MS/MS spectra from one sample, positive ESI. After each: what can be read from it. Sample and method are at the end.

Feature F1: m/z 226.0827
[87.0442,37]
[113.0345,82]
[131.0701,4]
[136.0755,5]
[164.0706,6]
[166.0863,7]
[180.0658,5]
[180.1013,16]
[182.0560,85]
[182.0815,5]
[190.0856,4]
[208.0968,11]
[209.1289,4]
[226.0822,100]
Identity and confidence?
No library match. Formula candidates: C9H12N3O4+ (76% of fragment height). The first would be C9H11N3O4 as [M+H]+. If C9H12N3O4+: peaks explained: 182.0560 C7H8N3O3+, 136.0755 C8H10NO+, 131.0701 C6H11O3+, 113.0345 C4H5N2O2+, 87.0442 C4H7O2+. RT 0.5 min.

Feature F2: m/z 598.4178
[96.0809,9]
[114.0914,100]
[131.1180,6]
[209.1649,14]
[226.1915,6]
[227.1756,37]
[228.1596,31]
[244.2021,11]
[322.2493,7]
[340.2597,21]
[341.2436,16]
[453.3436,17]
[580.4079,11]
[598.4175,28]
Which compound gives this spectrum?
C30H56N5O7+; most likely C30H55N5O7 as [M+H]+. No structure assigned. Confidence 0.82. RT 2.9 min.
Candidates for C30H55N5O7 [M+H]+, with the chance of each: NC(=O)CCCCCNC(=O)CCCCCNC(=O)CCCCCNC(=O)CCCCCNC(=O)CCCCC(=O)O (in silico), p=0.10; something else, p=0.90
Peak assignments: 598.4175 precursor; 580.4079 C30H54N5O6+; 453.3436 C24H45N4O4+; 341.2436 C18H33N2O4+; 340.2597 C18H34N3O3+; 322.2493 C18H32N3O2+; 244.2021 C12H26N3O2+; 228.1596 C12H22NO3+; 227.1756 C12H23N2O2+; 226.1915 C12H24N3O+; 209.1649 C12H21N2O+; 131.1180 C6H15N2O+; 114.0914 C6H12NO+; 96.0809 C6H10N+

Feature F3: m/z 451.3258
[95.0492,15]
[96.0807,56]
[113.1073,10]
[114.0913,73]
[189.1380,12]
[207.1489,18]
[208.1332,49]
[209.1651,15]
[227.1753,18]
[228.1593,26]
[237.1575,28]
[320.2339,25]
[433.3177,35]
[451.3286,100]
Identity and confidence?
C24H43N4O4+; most likely C24H42N4O4 as [M+H]+. No structure assigned. Confidence 0.71. RT 2.5 min.
Candidates for C24H42N4O4 [M+H]+, with the chance of each: O=C1CCCCCNC(=O)CCCCCNC(=O)CCCCCNC(=O)CCC=CCN1 (in silico), p=0.10; something else, p=0.90
Peak assignments: 451.3286 precursor; 433.3177 C24H41N4O3+; 320.2339 C18H30N3O2+; 228.1593 C12H22NO3+; 227.1753 C12H23N2O2+; 209.1651 C12H21N2O+; 208.1332 C12H18NO2+; 207.1489 C12H19N2O+; 189.1380 C12H17N2+; 114.0913 C6H12NO+; 113.1073 C6H13N2+; 96.0807 C6H10N+; 95.0492 C6H7O+

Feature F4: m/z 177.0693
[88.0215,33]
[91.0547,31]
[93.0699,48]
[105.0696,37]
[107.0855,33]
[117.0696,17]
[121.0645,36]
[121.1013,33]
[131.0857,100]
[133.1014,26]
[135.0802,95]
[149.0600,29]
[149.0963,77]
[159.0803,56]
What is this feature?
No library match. Formula: undetermined. RT 1.8 min.

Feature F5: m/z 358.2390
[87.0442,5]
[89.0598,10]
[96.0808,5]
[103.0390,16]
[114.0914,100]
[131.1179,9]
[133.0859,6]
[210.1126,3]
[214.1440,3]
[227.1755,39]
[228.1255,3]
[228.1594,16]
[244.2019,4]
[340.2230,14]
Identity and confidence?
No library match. Formula: undetermined. Small ions: 133.0859 C6H13O3+, 131.1179 C6H15N2O+, 114.0914 C6H12NO+, 103.0390 C4H7O3+, 96.0808 C6H10N+, 89.0598 C4H9O2+, 87.0442 C4H7O2+. RT 2.3 min.

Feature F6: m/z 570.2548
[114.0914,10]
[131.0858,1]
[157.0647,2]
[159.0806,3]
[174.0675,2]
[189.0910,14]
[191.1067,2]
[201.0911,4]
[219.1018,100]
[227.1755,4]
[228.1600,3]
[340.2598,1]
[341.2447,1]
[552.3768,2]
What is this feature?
[M+NH4]+ of C27H36O12; a weak lead is 5'-Methoxyisolariciresinol 3alpha-O-beta-glucopyranoside, COc1cc2c(cc1O)C(c1cc(OC)c(O)c(OC)c1)C(COC1OC(CO)C(O)C(O)C1O)C(CO)C2 or something close to it. Confidence 0.53. RT 2.7 min.
Candidates for C27H36O12 [M+NH4]+, with the chance of each: 5'-Methoxyisolariciresinol 3alpha-O-beta-glucopyranoside, COc1cc2c(cc1O)C(c1cc(OC)c(O)c(OC)c1)C(COC1OC(CO)C(O)C(O)C1O)C(CO)C2, p=0.17; Lyoniside, COc1cc(C2c3c(cc(OC)c(O)c3OC)CC(CO)C2COC2OCC(O)C(O)C2O)cc(OC)c1O, p=0.13; something else, p=0.70
Peak assignments: 219.1018 C13H15O3+; 201.0911 C13H13O2+; 189.0910 C12H13O2+

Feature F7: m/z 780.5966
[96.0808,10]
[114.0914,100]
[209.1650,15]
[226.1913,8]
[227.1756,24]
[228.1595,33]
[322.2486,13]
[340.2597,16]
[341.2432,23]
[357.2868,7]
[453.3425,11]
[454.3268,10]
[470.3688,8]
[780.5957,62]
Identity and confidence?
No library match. Formula: undetermined. Small ions: 114.0914 C6H12NO+, 96.0808 C6H10N+. RT 3.5 min.

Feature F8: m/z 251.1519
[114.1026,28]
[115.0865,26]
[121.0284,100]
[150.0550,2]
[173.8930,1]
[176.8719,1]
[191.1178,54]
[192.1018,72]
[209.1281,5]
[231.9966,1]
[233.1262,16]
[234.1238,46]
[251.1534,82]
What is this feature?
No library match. Formula: undetermined. Small ions: 115.0865 C5H11N2O+, 114.1026 C5H12N3+. RT 0.8 min.

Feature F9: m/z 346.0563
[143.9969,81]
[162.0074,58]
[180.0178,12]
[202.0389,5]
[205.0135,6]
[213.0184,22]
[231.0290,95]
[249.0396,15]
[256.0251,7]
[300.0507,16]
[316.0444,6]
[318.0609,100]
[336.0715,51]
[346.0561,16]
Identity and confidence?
Best ion formula, uncertain: C16H12NO8+. Confidence 0.51. RT 0.4 min.
Peak assignments: 346.0561 precursor; 318.0609 C15H12NO7+; 316.0444 C15H10NO7+; 300.0507 C15H10NO6+; 249.0396 C12H9O6+; 231.0290 C12H7O5+

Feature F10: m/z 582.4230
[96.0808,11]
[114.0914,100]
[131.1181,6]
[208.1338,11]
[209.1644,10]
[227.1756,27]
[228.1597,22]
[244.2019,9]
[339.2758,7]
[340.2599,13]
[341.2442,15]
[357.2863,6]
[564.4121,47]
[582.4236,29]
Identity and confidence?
C30H56N5O6+; most likely C30H55N5O6 as [M+H]+. No structure assigned. Confidence 0.71. RT 2.9 min.
Peak assignments: 582.4236 precursor; 564.4121 C30H54N5O5+; 357.2863 C18H37N4O3+; 341.2442 C18H33N2O4+; 340.2599 C18H34N3O3+; 339.2758 C18H35N4O2+; 244.2019 C12H26N3O2+; 228.1597 C12H22NO3+; 227.1756 C12H23N2O2+; 209.1644 C12H21N2O+; 208.1338 C12H18NO2+; 131.1181 C6H15N2O+; 114.0914 C6H12NO+; 96.0808 C6H10N+

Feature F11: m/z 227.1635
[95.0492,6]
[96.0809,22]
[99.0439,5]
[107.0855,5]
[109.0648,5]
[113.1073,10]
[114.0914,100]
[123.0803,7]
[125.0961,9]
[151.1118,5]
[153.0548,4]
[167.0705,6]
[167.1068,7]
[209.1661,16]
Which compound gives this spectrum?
Composition C13H23O3+; not identified further. This scan alone may not settle the call. Some main peaks are unassigned, so the spectrum may be mixed. RT 2.7 min.

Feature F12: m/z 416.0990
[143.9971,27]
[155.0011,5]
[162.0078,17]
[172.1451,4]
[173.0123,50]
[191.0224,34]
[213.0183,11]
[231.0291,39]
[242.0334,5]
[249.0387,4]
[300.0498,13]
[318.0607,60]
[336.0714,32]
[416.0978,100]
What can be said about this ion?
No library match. Formula candidates: C18H18ClF3N3O3+ (95% of fragment height). Mass differences fit C8H13NO5 to 213.0183. RT 0.5 min.

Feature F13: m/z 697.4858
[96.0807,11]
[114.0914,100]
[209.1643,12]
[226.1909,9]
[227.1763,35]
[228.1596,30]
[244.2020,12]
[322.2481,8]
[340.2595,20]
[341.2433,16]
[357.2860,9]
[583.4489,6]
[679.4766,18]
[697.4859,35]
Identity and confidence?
C35H65N6O8+; most likely C35H64N6O8 as [M+H]+. No structure assigned. Confidence 0.84. RT 3.0 min.
Candidates for C35H64N6O8 [M+H]+, with the chance of each: NC(=O)CCCCCNC(=O)CCCCCNC(=O)CCCCCNC(=O)CCCCCNC(=O)CCCCCNC(=O)CCCC(=O)O (in silico), p=0.10; something else, p=0.90
Peak assignments: 697.4859 precursor; 679.4766 C35H63N6O7+; 357.2860 C18H37N4O3+; 341.2433 C18H33N2O4+; 340.2595 C18H34N3O3+; 322.2481 C18H32N3O2+; 244.2020 C12H26N3O2+; 228.1596 C12H22NO3+; 227.1763 C12H23N2O2+; 226.1909 C12H24N3O+; 209.1643 C12H21N2O+; 114.0914 C6H12NO+; 96.0807 C6H10N+

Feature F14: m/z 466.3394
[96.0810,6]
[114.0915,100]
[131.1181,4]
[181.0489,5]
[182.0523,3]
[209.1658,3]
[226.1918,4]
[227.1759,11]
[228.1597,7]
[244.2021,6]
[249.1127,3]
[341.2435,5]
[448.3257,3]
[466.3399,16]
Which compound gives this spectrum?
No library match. Formula: undetermined. Small ions: 114.0915 C6H12NO+, 96.0810 C6H10N+. RT 2.9 min.

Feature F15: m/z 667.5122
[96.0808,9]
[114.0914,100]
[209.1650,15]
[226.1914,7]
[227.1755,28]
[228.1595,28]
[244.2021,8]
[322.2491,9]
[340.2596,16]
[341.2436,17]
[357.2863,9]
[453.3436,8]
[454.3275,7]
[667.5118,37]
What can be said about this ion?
Best ion formula, uncertain: C35H67N6O6+. Confidence 0.54. RT 3.4 min.
Candidates for C35H66N6O6 [M+H]+, with the chance of each: CCCCC(=O)NCCCCCC(=O)NCCCCCC(=O)NCCCCCC(=O)NCCCCCC(=O)NCCCCCC(N)=O (in silico), p=0.12; something else, p=0.88
Peak assignments: 667.5118 precursor; 454.3275 C24H44N3O5+; 453.3436 C24H45N4O4+; 357.2863 C18H37N4O3+; 340.2596 C18H34N3O3+; 322.2491 C18H32N3O2+; 244.2021 C12H26N3O2+; 228.1595 C12H22NO3+; 227.1755 C12H23N2O2+; 226.1914 C12H24N3O+; 209.1650 C12H21N2O+; 114.0914 C6H12NO+; 96.0808 C6H10N+

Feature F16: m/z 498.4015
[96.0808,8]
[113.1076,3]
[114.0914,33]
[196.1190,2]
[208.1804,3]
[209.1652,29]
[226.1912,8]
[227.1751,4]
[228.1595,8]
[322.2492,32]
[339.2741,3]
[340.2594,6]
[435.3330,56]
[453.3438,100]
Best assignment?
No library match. Formula: undetermined. Mass differences fit C2H7N to 453.3438. Small ions: 114.0914 C6H12NO+, 96.0808 C6H10N+. RT 2.8 min.

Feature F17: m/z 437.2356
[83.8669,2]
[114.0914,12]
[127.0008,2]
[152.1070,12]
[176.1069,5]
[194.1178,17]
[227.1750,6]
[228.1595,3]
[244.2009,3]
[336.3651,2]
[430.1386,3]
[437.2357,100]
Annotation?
Composition C18H38NaO10+; not identified further. This ion alone may not settle the call. RT 2.6 min.

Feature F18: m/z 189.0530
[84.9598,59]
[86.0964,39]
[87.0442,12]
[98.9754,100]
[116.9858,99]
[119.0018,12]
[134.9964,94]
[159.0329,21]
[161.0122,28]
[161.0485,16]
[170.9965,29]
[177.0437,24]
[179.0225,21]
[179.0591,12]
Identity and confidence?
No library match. Formula: undetermined. Small ions: 87.0442 C4H7O2+. RT 0.5 min.

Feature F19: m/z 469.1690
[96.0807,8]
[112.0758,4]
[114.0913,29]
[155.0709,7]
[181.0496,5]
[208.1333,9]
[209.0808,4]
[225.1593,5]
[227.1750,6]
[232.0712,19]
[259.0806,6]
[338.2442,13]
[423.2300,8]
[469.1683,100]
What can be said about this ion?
Composition C20H30NaO11+; not identified further. This scan alone may not settle the call. RT 2.4 min.

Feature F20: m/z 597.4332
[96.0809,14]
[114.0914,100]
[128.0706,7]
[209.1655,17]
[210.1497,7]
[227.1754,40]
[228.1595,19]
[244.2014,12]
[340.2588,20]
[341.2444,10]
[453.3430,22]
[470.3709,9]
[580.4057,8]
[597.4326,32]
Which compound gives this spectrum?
C30H57N6O6+; most likely C30H56N6O6 as [M+H]+. No structure assigned. Confidence 0.88. RT 2.8 min.
Candidates for C30H56N6O6 [M+H]+, with the chance of each: NC(=O)CCCCCNC(=O)CCCCCNC(=O)CCCCCNC(=O)CCCCCNC(=O)CCCCC(N)=O (in silico), p=0.19; something else, p=0.81
Peak assignments: 597.4326 precursor; 580.4057 C30H54N5O6+; 470.3709 C24H48N5O4+; 453.3430 C24H45N4O4+; 341.2444 C18H33N2O4+; 340.2588 C18H34N3O3+; 244.2014 C12H26N3O2+; 228.1595 C12H22NO3+; 227.1754 C12H23N2O2+; 210.1497 C12H20NO2+; 209.1655 C12H21N2O+; 128.0706 C6H10NO2+; 114.0914 C6H12NO+; 96.0809 C6H10N+

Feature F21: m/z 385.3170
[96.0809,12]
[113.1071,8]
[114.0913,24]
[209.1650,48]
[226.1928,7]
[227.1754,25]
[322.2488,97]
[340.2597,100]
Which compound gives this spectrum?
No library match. Formula candidates: C20H41N4O3+ (100% of fragment height). The first would be C20H40N4O3 as [M+H]+. If C20H41N4O3+: fragments: 340.2597 C18H34N3O3+, 322.2488 C18H32N3O2+, 227.1754 C12H23N2O2+, 209.1650 C12H21N2O+, 114.0913 C6H12NO+, 113.1071 C6H13N2+, 96.0809 C6H10N+. Mass differences fit C2H7N to 340.2597. RT 2.4 min.

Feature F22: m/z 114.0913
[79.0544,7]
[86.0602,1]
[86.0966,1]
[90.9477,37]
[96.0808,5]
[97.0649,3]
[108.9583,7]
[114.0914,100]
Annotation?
Composition C6H12NO+; not identified further. RT 0.8 min.

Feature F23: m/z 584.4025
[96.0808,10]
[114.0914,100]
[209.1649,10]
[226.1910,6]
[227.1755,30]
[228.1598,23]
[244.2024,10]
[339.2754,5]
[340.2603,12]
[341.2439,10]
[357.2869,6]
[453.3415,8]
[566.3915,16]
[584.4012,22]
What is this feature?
C29H54N5O7+; most likely C29H53N5O7 as [M+H]+. No structure assigned. Confidence 0.88. RT 2.8 min.
Candidates for C29H53N5O7 [M+H]+, with the chance of each: NC(=O)CCCCCNC(=O)CCCCCNC(=O)CCCCCNC(=O)CCCCCNC(=O)CCCC(=O)O (in silico), p=0.19; something else, p=0.81
Peak assignments: 584.4012 precursor; 566.3915 C29H52N5O6+; 357.2869 C18H37N4O3+; 341.2439 C18H33N2O4+; 340.2603 C18H34N3O3+; 339.2754 C18H35N4O2+; 244.2024 C12H26N3O2+; 228.1598 C12H22NO3+; 227.1755 C12H23N2O2+; 226.1910 C12H24N3O+; 209.1649 C12H21N2O+; 114.0914 C6H12NO+; 96.0808 C6H10N+

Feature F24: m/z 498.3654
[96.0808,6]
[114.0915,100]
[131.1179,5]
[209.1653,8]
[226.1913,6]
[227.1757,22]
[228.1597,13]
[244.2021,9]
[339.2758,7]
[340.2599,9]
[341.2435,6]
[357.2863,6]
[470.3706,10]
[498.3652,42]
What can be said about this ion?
C25H48N5O5+; most likely C25H47N5O5 as [M+H]+. No structure assigned. Confidence 0.86. RT 2.7 min.
Candidates for C25H47N5O5 [M+H]+, with the chance of each: NC(=O)CCCCCNC(=O)CCCCCNC(=O)CCCCCNC(=O)CCCCCNC=O (in silico), p=0.18; something else, p=0.82
Peak assignments: 498.3652 precursor; 470.3706 C24H48N5O4+; 357.2863 C18H37N4O3+; 341.2435 C18H33N2O4+; 340.2599 C18H34N3O3+; 339.2758 C18H35N4O2+; 244.2021 C12H26N3O2+; 228.1597 C12H22NO3+; 227.1757 C12H23N2O2+; 226.1913 C12H24N3O+; 209.1653 C12H21N2O+; 131.1179 C6H15N2O+; 114.0915 C6H12NO+; 96.0808 C6H10N+

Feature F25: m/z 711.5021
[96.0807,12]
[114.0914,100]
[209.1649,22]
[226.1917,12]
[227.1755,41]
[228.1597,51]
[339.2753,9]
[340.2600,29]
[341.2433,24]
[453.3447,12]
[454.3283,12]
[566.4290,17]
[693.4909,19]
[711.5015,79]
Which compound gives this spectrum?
Best ion formula, uncertain: C36H67N6O8+. Confidence 0.60. RT 3.1 min.
Candidates for C36H66N6O8 [M+H]+, with the chance of each: NC(=O)CCCCCNC(=O)CCCCCNC(=O)CCCCCNC(=O)CCCCCNC(=O)CCCCCNC(=O)CCCCC(=O)O (in silico), p=0.10; something else, p=0.90
Peak assignments: 711.5015 precursor; 693.4909 C36H65N6O7+; 566.4290 C30H56N5O5+; 454.3283 C24H44N3O5+; 453.3447 C24H45N4O4+; 341.2433 C18H33N2O4+; 340.2600 C18H34N3O3+; 339.2753 C18H35N4O2+; 228.1597 C12H22NO3+; 227.1755 C12H23N2O2+; 226.1917 C12H24N3O+; 209.1649 C12H21N2O+; 114.0914 C6H12NO+; 96.0807 C6H10N+

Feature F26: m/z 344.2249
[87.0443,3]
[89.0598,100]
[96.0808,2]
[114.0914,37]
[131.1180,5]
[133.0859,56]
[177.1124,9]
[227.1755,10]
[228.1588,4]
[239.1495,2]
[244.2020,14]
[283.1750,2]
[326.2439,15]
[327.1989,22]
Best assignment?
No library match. Formula: undetermined. Mass differences fit NH3 to 327.1989. Small ions: 133.0859 C6H13O3+, 114.0914 C6H12NO+, 89.0598 C4H9O2+. Often a marker: 133.0859 (polyethylene glycol unit), 89.0598 (polyethylene glycol unit); isomers are possible. RT 2.2 min.

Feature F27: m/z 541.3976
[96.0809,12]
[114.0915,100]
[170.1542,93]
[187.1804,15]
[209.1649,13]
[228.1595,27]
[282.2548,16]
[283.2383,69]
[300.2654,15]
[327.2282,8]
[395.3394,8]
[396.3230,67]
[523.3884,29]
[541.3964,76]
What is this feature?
Best ion formula, uncertain: C28H53N4O6+. This scan alone may not settle the call. Confidence 0.68. RT 3.4 min.
Peak assignments: 541.3964 precursor; 396.3230 C22H42N3O3+; 395.3394 C22H43N4O2+; 327.2282 C17H31N2O4+; 300.2654 C16H34N3O2+; 283.2383 C16H31N2O2+; 282.2548 C16H32N3O+; 228.1595 C12H22NO3+; 209.1649 C12H21N2O+; 187.1804 C10H23N2O+; 170.1542 C10H20NO+; 114.0915 C6H12NO+; 96.0809 C6H10N+

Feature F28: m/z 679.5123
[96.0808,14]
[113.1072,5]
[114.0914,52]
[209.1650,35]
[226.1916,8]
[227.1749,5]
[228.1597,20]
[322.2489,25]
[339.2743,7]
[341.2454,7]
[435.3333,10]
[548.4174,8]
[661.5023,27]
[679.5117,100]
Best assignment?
Best ion formula, uncertain: C36H67N6O6+. This scan alone may not settle the call. Confidence 0.70. RT 3.2 min.
Peak assignments: 679.5117 precursor; 661.5023 C36H65N6O5+; 548.4174 C30H54N5O4+; 435.3333 C24H43N4O3+; 341.2454 C19H29N6+; 339.2743 C18H35N4O2+; 322.2489 C18H32N3O2+; 228.1597 C12H22NO3+; 227.1749 C12H23N2O2+; 226.1916 C12H24N3O+; 209.1650 C12H21N2O+; 114.0914 C6H12NO+; 113.1072 C6H13N2+; 96.0808 C6H10N+

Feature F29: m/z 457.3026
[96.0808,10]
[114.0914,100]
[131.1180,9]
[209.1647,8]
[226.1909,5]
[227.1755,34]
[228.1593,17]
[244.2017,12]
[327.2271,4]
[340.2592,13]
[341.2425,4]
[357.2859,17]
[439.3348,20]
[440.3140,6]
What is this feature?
C22H41N4O6+; most likely C22H40N4O6 as [M+H]+. No structure assigned. Confidence 0.86. RT 2.6 min.
Peak assignments: 357.2859 C18H37N4O3+; 340.2592 C18H34N3O3+; 327.2271 C17H31N2O4+; 244.2017 C12H26N3O2+; 228.1593 C12H22NO3+; 227.1755 C12H23N2O2+; 226.1909 C12H24N3O+; 209.1647 C12H21N2O+; 131.1180 C6H15N2O+; 114.0914 C6H12NO+; 96.0808 C6H10N+

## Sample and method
Organism listed for the study: Homo sapiens
Acquired on: Q Exactive
Run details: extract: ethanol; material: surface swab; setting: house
Study: Homechem LCMS data
MassIVE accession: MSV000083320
